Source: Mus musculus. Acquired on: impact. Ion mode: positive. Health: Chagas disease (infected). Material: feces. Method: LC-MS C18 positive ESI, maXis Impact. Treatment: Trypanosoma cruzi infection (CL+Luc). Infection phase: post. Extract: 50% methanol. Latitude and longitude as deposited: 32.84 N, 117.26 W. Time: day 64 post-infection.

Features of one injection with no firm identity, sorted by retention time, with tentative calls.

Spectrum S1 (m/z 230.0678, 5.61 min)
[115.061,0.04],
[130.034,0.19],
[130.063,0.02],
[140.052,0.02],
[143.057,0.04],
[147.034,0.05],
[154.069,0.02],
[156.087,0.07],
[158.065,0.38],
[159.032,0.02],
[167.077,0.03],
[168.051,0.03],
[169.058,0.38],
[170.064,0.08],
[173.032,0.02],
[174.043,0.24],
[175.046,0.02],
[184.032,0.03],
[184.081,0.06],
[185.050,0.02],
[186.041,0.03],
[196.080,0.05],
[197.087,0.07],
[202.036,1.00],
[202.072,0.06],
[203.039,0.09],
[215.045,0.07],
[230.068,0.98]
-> Precursor loses C2H4 to 202.036. Formula candidates: C10H16NOS2+ (score 0.75, explains 77%). Top candidate: [M+H]+ of C10H15NOS2. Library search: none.

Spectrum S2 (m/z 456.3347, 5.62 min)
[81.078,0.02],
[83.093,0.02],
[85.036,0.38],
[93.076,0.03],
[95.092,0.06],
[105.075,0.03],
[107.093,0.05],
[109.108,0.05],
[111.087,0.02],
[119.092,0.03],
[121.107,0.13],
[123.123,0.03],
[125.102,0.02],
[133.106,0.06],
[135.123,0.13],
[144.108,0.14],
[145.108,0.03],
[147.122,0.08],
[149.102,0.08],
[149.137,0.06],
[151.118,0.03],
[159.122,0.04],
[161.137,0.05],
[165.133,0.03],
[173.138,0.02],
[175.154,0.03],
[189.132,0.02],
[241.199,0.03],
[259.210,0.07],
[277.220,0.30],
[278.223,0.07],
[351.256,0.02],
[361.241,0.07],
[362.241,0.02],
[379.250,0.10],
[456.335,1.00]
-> Peaks explained: 379.250 C22H35O5+, 361.241 C22H33O4+, 351.256 C21H35O4+, 277.220 C18H29O2+. Ion formula probably C25H46NO6+.

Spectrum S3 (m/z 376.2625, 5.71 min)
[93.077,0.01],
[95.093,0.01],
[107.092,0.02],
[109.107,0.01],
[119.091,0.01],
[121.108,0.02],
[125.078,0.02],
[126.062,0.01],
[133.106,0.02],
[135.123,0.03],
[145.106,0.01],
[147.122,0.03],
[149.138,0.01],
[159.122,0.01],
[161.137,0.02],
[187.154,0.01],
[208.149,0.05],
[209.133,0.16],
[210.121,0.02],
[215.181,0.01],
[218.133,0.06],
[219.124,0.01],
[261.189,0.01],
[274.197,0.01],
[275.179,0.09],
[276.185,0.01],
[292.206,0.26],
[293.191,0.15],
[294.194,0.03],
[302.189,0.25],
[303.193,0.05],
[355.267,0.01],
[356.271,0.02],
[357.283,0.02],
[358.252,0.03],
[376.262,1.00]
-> Precursor loses H2O to 358.252. Ion formula probably C21H34N3O3+. A better scan would help confirm this.
Structure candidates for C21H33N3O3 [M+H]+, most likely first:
- 0.25 CC(C)(C)C(=O)Nc1cc(NC(=O)C(C)(C)C)cc(NC(=O)C(C)(C)C)c1
- 0.12 16-[(aminocarbonyl)hydrazono]stachan-18-oic acid, CC12CCC3C(CCC4C(C)(C(=O)O)CCCC34C)(CC1=NNC(N)=O)C2
- 0.63 other

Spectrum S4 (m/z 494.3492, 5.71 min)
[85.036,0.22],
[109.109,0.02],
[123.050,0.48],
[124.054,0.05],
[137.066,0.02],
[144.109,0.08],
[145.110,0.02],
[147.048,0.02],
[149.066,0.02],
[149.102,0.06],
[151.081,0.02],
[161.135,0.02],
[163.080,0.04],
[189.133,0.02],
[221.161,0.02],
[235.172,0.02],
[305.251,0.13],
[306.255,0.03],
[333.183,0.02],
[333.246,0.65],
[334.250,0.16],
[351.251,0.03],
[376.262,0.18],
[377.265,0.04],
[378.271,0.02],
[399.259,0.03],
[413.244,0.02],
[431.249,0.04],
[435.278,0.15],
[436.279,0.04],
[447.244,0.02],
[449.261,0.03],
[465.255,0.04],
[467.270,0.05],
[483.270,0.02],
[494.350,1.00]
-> Precursor loses C3H9N to 435.278. Fragment formulas: 435.278 C25H39O6+, 333.246 C21H33O3+. Ion formula probably C28H48NO6+.

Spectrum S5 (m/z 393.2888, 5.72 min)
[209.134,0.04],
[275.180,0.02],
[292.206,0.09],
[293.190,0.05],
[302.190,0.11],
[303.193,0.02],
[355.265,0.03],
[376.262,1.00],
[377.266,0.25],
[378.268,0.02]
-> Precursor loses NH3 to 376.262. Assigned ions: 376.262 C21H34N3O3+, 292.206 C16H26N3O2+. Tentatively CC(C)(C)C(=O)Nc1cc(NC(=O)C(C)(C)C)cc(NC(=O)C(C)(C)C)c1 (C21H33N3O3, [M+NH4]+). Likely class: Benzene and substituted derivatives.
Structure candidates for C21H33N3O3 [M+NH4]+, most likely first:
- 0.67 CC(C)(C)C(=O)Nc1cc(NC(=O)C(C)(C)C)cc(NC(=O)C(C)(C)C)c1
- 0.05 N-[3,5-bis(2-methylbutanoylamino)phenyl]-2-methylbutanamide, CCC(C)C(=O)Nc1cc(NC(=O)C(C)CC)cc(NC(=O)C(C)CC)c1
- 0.28 other

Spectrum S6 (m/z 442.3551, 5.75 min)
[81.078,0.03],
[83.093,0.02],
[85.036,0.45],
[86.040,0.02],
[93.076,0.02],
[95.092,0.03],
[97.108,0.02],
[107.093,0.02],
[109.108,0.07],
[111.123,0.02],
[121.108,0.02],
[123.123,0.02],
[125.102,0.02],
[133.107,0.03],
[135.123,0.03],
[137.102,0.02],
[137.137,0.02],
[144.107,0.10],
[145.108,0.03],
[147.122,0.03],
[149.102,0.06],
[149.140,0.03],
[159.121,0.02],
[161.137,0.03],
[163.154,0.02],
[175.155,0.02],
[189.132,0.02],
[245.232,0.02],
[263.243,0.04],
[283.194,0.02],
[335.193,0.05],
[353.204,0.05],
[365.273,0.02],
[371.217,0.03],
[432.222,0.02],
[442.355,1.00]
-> Ion formula probably C25H48NO5+. A better scan would help confirm this.

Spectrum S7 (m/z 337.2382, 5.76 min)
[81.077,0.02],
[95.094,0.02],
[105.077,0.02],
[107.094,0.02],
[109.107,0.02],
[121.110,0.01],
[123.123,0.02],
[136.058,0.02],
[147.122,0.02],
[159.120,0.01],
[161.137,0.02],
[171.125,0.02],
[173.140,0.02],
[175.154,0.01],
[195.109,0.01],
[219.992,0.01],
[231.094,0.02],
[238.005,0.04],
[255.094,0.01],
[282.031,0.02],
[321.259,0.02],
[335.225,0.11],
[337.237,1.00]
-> Ion formula probably C20H33O4+. A better scan would help confirm this.

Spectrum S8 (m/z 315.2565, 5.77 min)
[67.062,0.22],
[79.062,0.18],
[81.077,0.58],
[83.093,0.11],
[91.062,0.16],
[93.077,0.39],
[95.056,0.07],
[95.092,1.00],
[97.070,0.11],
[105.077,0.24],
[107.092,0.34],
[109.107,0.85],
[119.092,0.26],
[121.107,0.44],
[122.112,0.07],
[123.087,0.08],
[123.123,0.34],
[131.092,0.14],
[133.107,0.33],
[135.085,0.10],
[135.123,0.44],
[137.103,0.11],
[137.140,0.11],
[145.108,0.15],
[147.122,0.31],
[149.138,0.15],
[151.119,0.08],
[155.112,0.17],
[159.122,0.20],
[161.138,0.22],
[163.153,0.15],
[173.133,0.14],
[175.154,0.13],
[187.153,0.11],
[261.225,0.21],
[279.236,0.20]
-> Precursor loses 2 H2O to 279.236, 3 H2O to 261.225. Likely formula C18H34O4 ([M+H]+, ion C18H35O4+). Some main peaks are unassigned, so the spectrum may be mixed.

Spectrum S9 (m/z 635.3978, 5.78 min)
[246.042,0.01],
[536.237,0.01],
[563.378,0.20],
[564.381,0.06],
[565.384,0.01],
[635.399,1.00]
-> Likely formula C30H60O12 ([M+Na]+, ion C30H60NaO12+). Another ion of the same compound would help confirm this.

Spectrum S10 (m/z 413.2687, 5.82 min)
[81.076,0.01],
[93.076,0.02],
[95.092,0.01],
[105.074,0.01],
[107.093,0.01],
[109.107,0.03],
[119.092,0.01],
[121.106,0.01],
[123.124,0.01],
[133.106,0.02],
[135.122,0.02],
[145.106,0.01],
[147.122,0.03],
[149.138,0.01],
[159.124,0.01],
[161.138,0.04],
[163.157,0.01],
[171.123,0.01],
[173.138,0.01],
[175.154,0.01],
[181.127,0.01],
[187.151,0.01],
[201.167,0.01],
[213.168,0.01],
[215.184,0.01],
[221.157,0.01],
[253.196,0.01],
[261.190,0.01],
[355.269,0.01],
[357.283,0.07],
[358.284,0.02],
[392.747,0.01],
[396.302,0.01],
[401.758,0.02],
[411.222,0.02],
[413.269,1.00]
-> Ion formula probably C24H38NaO4+.

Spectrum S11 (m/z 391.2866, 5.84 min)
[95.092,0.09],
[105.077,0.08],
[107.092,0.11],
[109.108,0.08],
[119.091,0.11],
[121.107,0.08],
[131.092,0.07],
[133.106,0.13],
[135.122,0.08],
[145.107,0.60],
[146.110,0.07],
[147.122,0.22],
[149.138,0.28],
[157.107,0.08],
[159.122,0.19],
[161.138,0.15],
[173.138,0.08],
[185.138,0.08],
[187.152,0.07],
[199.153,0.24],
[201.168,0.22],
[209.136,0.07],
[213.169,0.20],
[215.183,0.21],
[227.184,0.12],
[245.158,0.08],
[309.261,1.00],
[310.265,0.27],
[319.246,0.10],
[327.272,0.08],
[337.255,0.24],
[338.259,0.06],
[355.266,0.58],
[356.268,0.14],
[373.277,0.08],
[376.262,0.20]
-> Precursor loses 2 H2O to 355.266, 3 H2O to 337.255. Ion formula C24H39O4+; adduct and structure open. A better scan would help confirm this. Some main peaks are unassigned, so the spectrum may be mixed.

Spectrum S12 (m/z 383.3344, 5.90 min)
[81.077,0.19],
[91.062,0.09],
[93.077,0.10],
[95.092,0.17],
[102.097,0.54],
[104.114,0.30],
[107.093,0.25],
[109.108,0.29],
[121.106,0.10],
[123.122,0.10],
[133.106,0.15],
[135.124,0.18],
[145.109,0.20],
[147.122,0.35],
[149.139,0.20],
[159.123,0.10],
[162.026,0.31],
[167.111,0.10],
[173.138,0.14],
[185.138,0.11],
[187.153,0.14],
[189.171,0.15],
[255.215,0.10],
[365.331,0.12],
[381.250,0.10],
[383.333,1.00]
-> Ion formula probably C27H43O+. A better scan would help confirm this.

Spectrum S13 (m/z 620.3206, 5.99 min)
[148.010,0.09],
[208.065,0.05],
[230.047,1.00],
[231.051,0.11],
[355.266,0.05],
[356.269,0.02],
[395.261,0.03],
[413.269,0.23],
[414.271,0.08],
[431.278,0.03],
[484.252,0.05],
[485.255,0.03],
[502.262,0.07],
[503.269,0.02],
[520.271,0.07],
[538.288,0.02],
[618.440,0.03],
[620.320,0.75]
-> Formula candidates: C29H51NO11P+ (score 0.14, explains 91%). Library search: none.

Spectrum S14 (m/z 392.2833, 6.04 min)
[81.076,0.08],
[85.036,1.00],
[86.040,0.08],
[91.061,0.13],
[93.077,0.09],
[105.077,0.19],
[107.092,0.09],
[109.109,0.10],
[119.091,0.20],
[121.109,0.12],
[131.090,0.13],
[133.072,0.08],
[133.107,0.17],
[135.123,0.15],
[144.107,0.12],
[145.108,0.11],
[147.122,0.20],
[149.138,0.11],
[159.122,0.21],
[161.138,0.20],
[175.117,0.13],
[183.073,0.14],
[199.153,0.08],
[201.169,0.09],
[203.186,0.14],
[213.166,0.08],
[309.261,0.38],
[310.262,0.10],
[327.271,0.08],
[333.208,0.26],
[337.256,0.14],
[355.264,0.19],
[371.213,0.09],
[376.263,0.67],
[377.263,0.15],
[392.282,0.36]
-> Precursor loses C3H9N to 333.208. Ion formula probably C23H38NO4+. A better scan would help confirm this. Some main peaks are unassigned, so the spectrum may be mixed.

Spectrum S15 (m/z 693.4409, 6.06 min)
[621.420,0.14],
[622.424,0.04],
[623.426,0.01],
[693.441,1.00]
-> Likely formula C33H66O13 ([M+Na]+, ion C33H66NaO13+). Another ion of the same compound would help confirm this.
